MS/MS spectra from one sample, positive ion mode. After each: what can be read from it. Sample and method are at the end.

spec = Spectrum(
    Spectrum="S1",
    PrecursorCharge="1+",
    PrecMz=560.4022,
    msms=[(87.045, 7, "C4H7O2+"), (89.060, 100, "C4H9O2+"), (131.072, 5), (133.086, 31, "C6H13O3+"), (140.070, 4), (177.112, 43, "C8H17O4+"), (178.118, 4), (235.155, 10, "C11H23O5+")]
)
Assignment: C26H58NO11+; most likely C26H54O11 as [M+NH4]+. No structure assigned. Class: Organooxygen compounds. (p = 0.79). Eluted at 3.5 min.
Ranked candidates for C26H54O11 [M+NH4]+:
- CC(CO)OCC(C)OCC(C)OCC(C)OCC(C)OCC(C)OCCOCCOCCOCCO (in silico) (12%)
- CC(O)COC(C)COC(C)COC(C)COC(C)COC(C)COCCOCCOCCOCCO (in silico) (4%)
- something else (84%)

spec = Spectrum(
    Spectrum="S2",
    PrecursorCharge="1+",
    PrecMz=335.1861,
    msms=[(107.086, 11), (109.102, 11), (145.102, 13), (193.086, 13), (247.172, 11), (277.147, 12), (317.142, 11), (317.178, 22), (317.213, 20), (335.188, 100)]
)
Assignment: Low-mass fragments fit 109.102 C8H13+, 107.086 C8H11+. Formula: undetermined. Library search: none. Eluted at 3.5 min.

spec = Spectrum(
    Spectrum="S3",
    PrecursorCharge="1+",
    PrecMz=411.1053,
    msms=[(93.070, 6, "C7H9+"), (95.087, 5, "C7H11+"), (100.113, 8), (131.070, 42, "C6H11O3+"), (137.060, 5, "C8H9O2+"), (173.022, 7), (198.152, 24), (218.058, 5, "C12H10O4+•"), (301.145, 5), (411.104, 100, "C20H20NaO8+ precursor")]
)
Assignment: Tentative composition C20H20NaO8+. (p = 0.64). Eluted at 3.5 min.

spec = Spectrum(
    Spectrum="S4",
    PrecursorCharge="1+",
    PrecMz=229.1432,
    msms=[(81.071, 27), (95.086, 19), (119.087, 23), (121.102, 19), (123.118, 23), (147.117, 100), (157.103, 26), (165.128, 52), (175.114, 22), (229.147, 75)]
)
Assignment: Losses from the precursor: CH2O2 + H2O to 165.128. Ranked ion formulas (unconfirmed): C12H21O4+ 0.81. Top candidate: [M+H]+ of C12H20O4. Under C12H21O4+: assigned ions: 165.128 C11H17O+, 147.117 C11H15+, 95.086 C7H11+, 81.071 C6H9+. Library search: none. Eluted at 3.5 min.

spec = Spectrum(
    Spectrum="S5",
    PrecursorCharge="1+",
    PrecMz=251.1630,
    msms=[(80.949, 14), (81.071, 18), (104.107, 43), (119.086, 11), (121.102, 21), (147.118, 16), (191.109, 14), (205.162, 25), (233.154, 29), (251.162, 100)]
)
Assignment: Low-mass fragments fit 119.086 C9H11+, 104.107 C5H14NO+, 81.071 C6H9+. Formula: undetermined. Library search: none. Eluted at 3.5 min.

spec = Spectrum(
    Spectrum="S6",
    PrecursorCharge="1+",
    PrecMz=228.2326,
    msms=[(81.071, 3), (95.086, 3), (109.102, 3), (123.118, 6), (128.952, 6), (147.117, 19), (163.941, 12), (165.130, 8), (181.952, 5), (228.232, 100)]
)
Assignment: Tentative composition C14H30NO+. Eluted at 3.5 min.

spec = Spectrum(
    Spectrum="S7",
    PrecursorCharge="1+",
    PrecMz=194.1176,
    msms=[(93.070, 2), (107.049, 3, "C7H7O+ (C4H9NO lost)"), (113.964, 13), (131.974, 7), (135.044, 56, "C8H7O2+ (C3H9N lost)"), (136.047, 6), (149.961, 2), (150.055, 8, "C8H8NO2+ (C3H8 lost)"), (178.050, 10), (194.118, 100, "C11H16NO2+ precursor")]
)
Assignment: C11H16NO2+; most likely C11H15NO2 as [M+H]+. No structure assigned. (p = 0.74). Eluted at 3.5 min.

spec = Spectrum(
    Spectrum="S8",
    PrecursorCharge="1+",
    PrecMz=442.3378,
    msms=[(99.080, 4, "C6H11O+"), (101.096, 3), (115.075, 8, "C6H11O2+"), (117.091, 100, "C6H13O2+"), (118.094, 8), (175.133, 36, "C9H19O3+"), (176.136, 4), (233.175, 12, "C12H25O4+"), (251.185, 5, "C12H27O5+ (C9H21NO3 lost)"), (425.311, 9, "C21H45O8+ (NH3 lost)")]
)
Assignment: Likely PPG (7), CC(O)COC(C)COC(C)COC(C)COC(C)COC(C)COC(C)CO (C21H44O8, [M+NH4]+). Class: Organooxygen compounds. (p = 0.76). Eluted at 3.5 min.
Ranked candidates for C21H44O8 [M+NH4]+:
- PPG (7), CC(O)COC(C)COC(C)COC(C)COC(C)COC(C)COC(C)CO (76%)
- CC(O)COCC(C)OCC(C)OCC(C)OCC(C)OCC(C)OCC(C)O (4%)
- something else (20%)

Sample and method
Species: Zea mays with Bacillus subtilis
Instrument: Q-Exactive
Preparation in this study: Plant tissue dissected and extracted with methanol; untargeted LC-MS/MS on a Q-Exactive.
Extract: methanol
Treatment: Bacillus subtilis inoculation
Material: corn plant tissue
Project: Corn-Bacillus Interaction V
MassIVE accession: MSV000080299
